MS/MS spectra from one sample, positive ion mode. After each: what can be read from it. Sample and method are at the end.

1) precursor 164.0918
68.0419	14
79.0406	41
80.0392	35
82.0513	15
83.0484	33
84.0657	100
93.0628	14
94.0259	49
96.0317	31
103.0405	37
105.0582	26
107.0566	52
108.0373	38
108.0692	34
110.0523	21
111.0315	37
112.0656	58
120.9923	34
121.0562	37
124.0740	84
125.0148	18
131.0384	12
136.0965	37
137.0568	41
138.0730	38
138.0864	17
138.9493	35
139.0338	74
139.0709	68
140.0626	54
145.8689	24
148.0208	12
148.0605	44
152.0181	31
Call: The ion is C7H10N5+. This scan alone may not settle the call. Retention time: 0.8 min.

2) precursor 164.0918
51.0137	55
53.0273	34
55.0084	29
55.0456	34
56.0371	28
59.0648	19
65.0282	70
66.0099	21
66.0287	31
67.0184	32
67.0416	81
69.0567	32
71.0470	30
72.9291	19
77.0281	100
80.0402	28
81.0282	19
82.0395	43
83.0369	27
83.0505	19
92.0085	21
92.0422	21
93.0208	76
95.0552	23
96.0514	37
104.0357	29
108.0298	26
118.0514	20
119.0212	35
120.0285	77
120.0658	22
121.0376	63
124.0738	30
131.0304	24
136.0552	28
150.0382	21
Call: The ion is C7H10N5+. This scan alone may not settle the call. Some main peaks are unassigned, so the spectrum may be mixed. Retention time: 0.8 min.

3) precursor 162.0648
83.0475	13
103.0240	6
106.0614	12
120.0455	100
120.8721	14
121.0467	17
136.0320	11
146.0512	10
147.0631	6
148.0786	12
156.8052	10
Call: Ranked ion formulas (unconfirmed): C8H8N3O+ 0.37. Retention time: 0.8 min.

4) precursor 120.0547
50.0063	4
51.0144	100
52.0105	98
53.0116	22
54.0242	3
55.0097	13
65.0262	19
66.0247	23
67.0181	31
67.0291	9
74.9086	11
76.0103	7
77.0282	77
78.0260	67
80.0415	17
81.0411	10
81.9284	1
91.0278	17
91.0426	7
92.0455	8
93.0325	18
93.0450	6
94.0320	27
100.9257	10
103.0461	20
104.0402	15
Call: The ion is C6H6N3+. This scan alone may not settle the call. Some main peaks are unassigned, so the spectrum may be mixed. Retention time: 0.8 min.

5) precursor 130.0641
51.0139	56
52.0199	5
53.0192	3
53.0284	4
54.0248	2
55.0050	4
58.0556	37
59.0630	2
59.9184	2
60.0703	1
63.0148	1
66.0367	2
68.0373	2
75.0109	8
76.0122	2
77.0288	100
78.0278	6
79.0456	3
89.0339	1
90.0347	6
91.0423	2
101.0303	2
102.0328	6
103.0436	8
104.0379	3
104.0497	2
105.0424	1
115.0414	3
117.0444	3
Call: The ion is C9H8N+. This scan alone may not settle the call. Some main peaks are unassigned, so the spectrum may be mixed. Retention time: 0.8 min.

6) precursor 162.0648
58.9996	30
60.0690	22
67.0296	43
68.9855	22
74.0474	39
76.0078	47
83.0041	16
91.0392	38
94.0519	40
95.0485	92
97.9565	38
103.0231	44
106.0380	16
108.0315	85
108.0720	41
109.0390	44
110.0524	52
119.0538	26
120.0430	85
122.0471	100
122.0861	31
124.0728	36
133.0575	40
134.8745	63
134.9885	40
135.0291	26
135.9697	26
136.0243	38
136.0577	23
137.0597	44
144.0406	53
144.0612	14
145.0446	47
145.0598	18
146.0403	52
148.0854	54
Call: Ion formula probably C8H8N3O+. This scan alone may not settle the call. Retention time: 0.9 min.

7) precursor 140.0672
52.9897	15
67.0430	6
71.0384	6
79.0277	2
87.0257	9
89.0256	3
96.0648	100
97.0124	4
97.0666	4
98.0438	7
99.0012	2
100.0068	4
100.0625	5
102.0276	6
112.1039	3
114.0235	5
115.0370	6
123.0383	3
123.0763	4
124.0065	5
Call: Ion formula probably C5H11NNaO2+. This scan alone may not settle the call. Retention time: 0.9 min.

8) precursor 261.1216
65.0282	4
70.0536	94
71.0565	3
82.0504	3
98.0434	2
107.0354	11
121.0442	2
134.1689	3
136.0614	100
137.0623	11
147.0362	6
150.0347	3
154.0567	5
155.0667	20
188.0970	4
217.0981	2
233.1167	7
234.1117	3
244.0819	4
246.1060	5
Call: Tentatively cyclo(tyrosyl-prolyl), O=C1NC(Cc2ccc(O)cc2)C(=O)N2CCCC12 or a related isomer (C14H16N2O3, [M+H]+). This scan alone may not settle the call. (p = 0.53). Retention time: 1.0 min.
Chance of each structure for C14H16N2O3 [M+H]+: cyclo(tyrosyl-prolyl), O=C1NC(Cc2ccc(O)cc2)C(=O)N2CCCC12, p=0.53; none of these, p=0.47

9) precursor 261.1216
70.0533	100
71.0601	3
87.0315	1
98.0473	7
107.0344	23
108.0337	1
110.0450	4
113.0581	16	C6H9O2+
121.0438	4
127.0318	2
136.0619	77
137.0634	15
138.0707	3
147.0314	6
154.0580	18
155.0671	19
156.0683	5
157.0721	4
160.0946	4
172.0648	8
175.0806	5
188.0878	4
190.0663	3
205.1132	3
221.0942	3
233.1184	2
233.9998	1
244.0795	5
244.1251	3
245.0891	5	C13H13N2O3+
Call: Tentatively cyclo(tyrosyl-prolyl), O=C1NC(Cc2ccc(O)cc2)C(=O)N2CCCC12 or a related isomer (C14H16N2O3, [M+H]+). This scan alone may not settle the call. (p = 0.53). Retention time: 1.0 min.
Chance of each structure for C14H16N2O3 [M+H]+: cyclo(tyrosyl-prolyl), O=C1NC(Cc2ccc(O)cc2)C(=O)N2CCCC12, p=0.53; none of these, p=0.47

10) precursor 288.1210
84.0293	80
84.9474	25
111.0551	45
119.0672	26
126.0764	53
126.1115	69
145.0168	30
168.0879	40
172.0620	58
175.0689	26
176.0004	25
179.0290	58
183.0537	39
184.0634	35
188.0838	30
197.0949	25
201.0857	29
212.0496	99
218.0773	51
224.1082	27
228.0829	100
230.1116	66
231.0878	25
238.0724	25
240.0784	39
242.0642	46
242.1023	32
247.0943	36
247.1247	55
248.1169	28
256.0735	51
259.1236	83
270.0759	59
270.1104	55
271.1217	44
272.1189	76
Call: Losses from the precursor: H2O to 270.1104. By mass alone: 111.0551 C5H7N2O+. Retention time: 1.0 min.

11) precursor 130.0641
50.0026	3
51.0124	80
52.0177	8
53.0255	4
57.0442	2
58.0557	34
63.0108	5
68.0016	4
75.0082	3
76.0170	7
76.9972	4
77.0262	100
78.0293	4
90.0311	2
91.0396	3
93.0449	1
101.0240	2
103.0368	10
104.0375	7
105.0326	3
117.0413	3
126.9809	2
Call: The ion is C9H8N+. This scan alone may not settle the call. Some main peaks are unassigned, so the spectrum may be mixed. Retention time: 1.0 min.

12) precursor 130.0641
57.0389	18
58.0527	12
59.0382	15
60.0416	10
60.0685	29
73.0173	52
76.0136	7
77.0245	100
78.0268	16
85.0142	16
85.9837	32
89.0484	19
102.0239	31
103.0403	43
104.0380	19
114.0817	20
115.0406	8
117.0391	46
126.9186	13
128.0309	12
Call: The ion is C9H8N+. This scan alone may not settle the call. Retention time: 1.0 min.

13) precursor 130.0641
50.0022	4	C3N+
51.0117	75
52.0133	6
52.9911	4
53.0261	2
54.0247	4
55.0407	1
58.0536	28
59.0625	8
60.9964	2
63.0112	2
66.0330	2
74.0437	4
77.0262	100
78.0299	10
78.9783	2
79.0287	2
87.8939	2
89.0263	13
90.0336	8	C6H4N+
91.0450	3
93.0420	8
102.0330	4
103.0390	20
104.0388	5
105.0178	1
117.0388	5
118.0504	2
128.0302	2
Call: Ion formula probably C9H8N+. (p = 0.53). Retention time: 1.0 min.
Chance of each structure for C9H7N [M+H]+: Quinoline, c1ccc2ncccc2c1, p=0.22; none of these, p=0.78

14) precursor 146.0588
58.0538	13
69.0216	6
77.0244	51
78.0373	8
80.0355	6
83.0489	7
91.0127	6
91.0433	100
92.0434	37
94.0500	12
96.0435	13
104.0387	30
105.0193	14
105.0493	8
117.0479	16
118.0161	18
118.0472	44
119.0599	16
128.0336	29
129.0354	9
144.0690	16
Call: Ion formula probably C9H8NO+. This scan alone may not settle the call. Retention time: 1.1 min.

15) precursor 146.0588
51.0127	70
53.0274	6
65.0264	100
66.0214	8
68.0004	21
77.0258	99
78.0294	11
79.0360	5
89.0263	15
90.0339	34	C6H4N+
91.0426	61
92.0440	22
93.0374	8
101.0238	24
103.0395	9
104.0333	12
105.0320	15	C7H5O+
117.0414	13
118.0492	14
Call: Ion formula probably C9H8NO+. This scan alone may not settle the call. (p = 0.85). Retention time: 1.1 min.

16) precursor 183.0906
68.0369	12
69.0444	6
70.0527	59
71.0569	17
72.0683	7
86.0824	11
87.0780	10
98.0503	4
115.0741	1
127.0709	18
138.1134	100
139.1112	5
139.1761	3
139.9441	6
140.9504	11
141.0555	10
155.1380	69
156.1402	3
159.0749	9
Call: The ion is C12H11N2+. This scan alone may not settle the call. Retention time: 1.2 min.

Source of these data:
Sample origin: Antarctic bacteria
Instrument: Agilent QTOF
Study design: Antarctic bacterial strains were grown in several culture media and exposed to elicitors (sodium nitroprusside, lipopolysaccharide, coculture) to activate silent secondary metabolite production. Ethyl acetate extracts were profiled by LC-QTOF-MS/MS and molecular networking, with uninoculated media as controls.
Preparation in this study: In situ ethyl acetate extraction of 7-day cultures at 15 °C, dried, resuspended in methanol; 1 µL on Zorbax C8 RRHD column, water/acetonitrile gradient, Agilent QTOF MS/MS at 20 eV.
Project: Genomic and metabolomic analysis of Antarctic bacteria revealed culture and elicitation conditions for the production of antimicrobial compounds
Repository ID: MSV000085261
